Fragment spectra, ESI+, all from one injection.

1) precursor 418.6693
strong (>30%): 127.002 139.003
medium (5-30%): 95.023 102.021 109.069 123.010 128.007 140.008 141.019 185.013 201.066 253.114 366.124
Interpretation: By mass alone: 141.019 C6H5O4+, 127.002 C5H3O4+. RT 177 s.

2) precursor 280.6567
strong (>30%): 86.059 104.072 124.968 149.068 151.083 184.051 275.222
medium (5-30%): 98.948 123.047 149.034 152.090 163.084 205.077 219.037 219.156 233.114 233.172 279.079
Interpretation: Not annotated. RT 180 s.

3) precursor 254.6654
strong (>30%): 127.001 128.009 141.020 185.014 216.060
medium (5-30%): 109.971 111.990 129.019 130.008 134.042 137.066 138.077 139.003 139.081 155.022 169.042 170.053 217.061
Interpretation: Not annotated. RT 204 s.

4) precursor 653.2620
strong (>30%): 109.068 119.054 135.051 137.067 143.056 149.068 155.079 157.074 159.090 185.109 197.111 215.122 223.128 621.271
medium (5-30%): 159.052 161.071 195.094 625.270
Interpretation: By mass alone: 161.071 C9H9N2O+. RT 228 s.

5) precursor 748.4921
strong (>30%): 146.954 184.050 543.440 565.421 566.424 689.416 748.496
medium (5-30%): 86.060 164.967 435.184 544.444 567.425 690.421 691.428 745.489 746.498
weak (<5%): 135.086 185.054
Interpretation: Mass differences fit C3H9N to 689.416. By mass alone: 86.060 C4H8NO+. RT 271 s.

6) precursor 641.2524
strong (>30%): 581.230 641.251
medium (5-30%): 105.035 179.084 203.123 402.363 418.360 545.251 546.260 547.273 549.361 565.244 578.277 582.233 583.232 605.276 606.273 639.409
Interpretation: Mass differences fit HCl to 605.276, C2H4O2 to 581.230. RT 282 s.

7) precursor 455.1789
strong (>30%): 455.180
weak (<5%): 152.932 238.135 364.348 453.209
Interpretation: Best ion formula, uncertain: C19H37O6P2S+. RT 286 s.

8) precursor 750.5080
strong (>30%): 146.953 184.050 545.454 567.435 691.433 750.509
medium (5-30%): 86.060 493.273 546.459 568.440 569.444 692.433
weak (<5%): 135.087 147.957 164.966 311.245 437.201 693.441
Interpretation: Mass differences fit C3H9N to 691.433. By mass alone: 86.060 C4H8NO+. RT 314 s.

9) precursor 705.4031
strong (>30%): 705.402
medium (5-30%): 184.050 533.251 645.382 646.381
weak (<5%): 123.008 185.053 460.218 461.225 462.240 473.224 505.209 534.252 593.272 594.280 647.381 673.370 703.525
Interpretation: Mass differences fit C2H4O2 to 645.382. RT 317 s.

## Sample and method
Sample origin: Pseudo-nitzschia multistriata
MS platform: impact HD
Material: cells (endometabolome)
Study: Pseudo-nitzschia multistriata
